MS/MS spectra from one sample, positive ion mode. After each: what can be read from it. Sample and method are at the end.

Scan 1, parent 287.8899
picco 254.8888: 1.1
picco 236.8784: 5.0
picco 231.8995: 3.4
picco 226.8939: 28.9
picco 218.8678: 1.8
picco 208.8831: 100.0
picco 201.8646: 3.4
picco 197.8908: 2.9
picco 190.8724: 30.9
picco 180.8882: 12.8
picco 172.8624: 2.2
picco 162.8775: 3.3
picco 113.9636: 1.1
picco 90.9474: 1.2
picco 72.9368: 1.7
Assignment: Reads as inorganic or metal-containing ion. Retention 1119 s.

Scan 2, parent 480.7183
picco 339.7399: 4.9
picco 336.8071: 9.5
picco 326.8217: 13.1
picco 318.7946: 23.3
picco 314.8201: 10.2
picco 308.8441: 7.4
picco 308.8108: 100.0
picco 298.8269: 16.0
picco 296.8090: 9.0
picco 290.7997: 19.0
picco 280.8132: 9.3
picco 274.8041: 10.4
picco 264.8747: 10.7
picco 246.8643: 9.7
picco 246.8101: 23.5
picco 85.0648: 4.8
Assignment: Reads as inorganic or metal-containing ion. Retention 1119 s.

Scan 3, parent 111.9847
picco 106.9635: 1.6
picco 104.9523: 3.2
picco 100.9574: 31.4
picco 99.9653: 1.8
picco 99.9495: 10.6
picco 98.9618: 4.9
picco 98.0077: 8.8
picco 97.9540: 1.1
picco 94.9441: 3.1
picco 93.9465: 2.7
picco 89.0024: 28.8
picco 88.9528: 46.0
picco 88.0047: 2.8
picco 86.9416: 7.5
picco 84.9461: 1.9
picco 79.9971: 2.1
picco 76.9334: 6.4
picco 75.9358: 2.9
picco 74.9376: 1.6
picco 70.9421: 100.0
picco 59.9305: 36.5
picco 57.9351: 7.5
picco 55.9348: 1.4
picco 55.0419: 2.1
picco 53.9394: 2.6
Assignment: Reads as inorganic or metal-containing ion. Retention 1119 s.

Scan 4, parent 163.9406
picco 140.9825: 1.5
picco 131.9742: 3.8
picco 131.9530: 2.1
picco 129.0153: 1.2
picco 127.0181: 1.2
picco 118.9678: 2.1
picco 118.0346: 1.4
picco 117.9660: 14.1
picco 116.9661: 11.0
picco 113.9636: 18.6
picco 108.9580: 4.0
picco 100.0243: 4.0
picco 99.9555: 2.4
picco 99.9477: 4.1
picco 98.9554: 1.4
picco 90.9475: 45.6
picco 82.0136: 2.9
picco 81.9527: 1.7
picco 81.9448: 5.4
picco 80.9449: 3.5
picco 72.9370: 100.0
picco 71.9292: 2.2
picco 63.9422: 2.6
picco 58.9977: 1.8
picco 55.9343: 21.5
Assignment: Reads as inorganic or metal-containing ion. Retention 1120 s.

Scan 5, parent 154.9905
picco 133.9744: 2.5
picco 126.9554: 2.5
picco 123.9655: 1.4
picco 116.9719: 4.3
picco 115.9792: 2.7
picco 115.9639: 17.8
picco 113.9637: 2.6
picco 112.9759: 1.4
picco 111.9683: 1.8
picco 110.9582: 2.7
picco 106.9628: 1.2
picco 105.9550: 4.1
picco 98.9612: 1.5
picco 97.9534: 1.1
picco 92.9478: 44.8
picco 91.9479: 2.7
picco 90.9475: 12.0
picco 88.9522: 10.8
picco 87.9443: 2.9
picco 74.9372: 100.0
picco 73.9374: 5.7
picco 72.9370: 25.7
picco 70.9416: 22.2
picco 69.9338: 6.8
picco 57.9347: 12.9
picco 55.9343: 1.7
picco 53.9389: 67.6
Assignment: Reads as inorganic or metal-containing ion. Retention 1121 s.

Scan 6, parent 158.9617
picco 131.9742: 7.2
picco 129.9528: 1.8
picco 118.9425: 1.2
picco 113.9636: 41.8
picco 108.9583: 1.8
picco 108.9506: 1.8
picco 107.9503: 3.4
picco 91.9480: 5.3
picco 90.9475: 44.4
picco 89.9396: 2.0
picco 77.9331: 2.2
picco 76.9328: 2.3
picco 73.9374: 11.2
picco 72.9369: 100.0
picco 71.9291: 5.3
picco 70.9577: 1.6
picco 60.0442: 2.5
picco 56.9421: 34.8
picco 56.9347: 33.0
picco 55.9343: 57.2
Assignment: Reads as inorganic or metal-containing ion. Retention 1121 s.

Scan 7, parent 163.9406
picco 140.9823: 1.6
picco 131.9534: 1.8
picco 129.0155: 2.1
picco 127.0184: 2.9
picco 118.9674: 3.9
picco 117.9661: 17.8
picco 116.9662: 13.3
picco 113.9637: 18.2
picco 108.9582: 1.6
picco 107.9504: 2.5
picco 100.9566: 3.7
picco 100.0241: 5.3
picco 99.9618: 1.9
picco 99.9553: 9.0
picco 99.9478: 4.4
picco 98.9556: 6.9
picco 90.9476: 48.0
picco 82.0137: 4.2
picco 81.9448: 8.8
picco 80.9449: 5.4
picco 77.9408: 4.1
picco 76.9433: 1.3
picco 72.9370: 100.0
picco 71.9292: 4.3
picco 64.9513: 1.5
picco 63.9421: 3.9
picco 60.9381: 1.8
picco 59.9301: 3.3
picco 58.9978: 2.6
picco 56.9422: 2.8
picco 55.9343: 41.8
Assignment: Reads as inorganic or metal-containing ion. Retention 1123 s.

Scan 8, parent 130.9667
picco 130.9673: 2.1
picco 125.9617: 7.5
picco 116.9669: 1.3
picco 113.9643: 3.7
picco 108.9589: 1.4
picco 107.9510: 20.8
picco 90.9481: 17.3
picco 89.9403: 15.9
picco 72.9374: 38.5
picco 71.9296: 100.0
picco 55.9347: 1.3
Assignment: Reads as inorganic or metal-containing ion. Retention 1125 s.

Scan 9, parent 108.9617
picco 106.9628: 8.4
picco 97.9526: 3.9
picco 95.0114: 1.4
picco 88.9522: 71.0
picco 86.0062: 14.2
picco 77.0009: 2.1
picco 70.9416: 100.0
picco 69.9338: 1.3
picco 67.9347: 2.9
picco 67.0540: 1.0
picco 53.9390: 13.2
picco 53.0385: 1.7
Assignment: Reads as inorganic or metal-containing ion. Retention 1127 s.

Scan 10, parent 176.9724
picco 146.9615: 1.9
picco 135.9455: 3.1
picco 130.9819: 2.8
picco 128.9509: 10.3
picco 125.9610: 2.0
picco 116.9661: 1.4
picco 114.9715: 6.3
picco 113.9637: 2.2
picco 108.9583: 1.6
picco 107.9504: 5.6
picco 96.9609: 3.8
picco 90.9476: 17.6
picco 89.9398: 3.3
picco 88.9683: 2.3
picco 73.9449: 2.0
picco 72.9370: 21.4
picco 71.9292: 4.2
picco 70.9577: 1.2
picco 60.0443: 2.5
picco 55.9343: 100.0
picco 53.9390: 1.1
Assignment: Reads as inorganic or metal-containing ion. Retention 1128 s.

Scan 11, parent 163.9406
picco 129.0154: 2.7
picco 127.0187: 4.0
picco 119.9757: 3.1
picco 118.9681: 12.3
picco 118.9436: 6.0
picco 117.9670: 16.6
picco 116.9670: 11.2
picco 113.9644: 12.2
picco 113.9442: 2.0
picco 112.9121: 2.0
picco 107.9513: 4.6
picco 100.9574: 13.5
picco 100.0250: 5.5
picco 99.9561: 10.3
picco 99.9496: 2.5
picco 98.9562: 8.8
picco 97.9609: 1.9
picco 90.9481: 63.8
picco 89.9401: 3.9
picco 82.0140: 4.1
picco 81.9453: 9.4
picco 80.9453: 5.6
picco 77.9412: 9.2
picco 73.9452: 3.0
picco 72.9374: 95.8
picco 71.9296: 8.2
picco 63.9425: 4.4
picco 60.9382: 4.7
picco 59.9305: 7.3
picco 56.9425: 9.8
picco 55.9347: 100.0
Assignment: Reads as inorganic or metal-containing ion. Retention 1128 s.

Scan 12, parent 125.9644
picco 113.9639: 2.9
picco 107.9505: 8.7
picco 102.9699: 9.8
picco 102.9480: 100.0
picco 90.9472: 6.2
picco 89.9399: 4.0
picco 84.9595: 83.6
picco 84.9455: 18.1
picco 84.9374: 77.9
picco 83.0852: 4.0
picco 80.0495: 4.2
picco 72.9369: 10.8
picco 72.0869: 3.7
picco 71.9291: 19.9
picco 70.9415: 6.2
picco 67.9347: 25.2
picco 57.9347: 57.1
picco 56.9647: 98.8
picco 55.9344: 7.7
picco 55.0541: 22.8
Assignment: Reads as inorganic or metal-containing ion. Retention 1129 s.

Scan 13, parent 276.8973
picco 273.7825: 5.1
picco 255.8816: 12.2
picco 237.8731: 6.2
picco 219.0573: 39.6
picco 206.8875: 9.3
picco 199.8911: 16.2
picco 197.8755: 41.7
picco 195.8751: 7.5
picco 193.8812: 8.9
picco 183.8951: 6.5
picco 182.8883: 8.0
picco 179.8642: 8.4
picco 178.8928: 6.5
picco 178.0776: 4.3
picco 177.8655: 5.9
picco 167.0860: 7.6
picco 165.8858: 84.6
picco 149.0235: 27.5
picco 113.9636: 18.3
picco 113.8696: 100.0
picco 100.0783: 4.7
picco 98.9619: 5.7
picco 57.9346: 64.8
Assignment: Reads as inorganic or metal-containing ion. Retention 1129 s.

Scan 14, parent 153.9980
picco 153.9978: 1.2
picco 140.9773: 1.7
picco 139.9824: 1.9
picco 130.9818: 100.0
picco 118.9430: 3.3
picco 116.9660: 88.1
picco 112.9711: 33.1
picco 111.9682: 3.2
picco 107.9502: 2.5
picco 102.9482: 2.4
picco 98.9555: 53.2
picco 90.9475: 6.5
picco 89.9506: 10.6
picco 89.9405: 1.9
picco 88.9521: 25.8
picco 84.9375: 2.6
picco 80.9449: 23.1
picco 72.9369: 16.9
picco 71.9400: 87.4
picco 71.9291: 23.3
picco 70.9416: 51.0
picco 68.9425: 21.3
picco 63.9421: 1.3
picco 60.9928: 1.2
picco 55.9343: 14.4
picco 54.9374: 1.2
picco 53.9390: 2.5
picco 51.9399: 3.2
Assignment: Reads as inorganic or metal-containing ion. Retention 1130 s.

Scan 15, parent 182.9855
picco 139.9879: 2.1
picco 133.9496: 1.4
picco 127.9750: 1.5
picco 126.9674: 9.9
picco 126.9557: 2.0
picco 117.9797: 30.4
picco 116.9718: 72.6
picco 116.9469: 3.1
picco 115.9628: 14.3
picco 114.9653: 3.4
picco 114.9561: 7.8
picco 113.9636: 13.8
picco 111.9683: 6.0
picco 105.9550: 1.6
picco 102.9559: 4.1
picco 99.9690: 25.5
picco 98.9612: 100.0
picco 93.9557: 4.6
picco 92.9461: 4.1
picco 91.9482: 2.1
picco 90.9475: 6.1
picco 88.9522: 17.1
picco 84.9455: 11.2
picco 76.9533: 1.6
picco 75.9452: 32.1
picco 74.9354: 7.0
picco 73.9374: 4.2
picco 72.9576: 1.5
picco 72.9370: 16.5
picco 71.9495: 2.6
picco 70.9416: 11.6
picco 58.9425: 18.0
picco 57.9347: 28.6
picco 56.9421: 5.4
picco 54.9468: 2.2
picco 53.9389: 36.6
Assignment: Reads as inorganic or metal-containing ion. Retention 1130 s.

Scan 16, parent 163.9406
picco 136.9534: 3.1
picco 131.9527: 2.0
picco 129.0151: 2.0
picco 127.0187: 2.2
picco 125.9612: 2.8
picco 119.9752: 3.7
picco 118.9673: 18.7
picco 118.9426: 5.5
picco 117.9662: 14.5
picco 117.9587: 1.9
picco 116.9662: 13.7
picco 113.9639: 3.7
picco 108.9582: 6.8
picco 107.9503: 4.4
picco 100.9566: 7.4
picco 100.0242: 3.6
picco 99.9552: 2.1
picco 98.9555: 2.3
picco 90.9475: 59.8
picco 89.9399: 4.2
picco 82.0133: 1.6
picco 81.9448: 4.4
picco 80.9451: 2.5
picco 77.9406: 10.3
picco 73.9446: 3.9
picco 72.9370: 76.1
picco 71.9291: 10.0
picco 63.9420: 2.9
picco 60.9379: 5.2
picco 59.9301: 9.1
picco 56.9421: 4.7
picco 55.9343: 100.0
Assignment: Reads as inorganic or metal-containing ion. Retention 1132 s.

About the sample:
Sample origin: Piper
MS platform: Orbitrap ID-X
Study design: Twenty-seven Piper species were profiled by untargeted LC-HRMS to survey their chemistry, especially alkaloids. Leaf extracts were analysed in data-dependent acquisition mode. Each run is a different species.
Preparation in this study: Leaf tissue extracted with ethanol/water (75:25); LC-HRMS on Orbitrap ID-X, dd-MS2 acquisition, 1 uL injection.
Extract: ethanol/water 75:25
Method: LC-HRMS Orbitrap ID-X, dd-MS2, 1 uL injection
Material: leaf
Title: Piper Plants LC-HRMS Screening
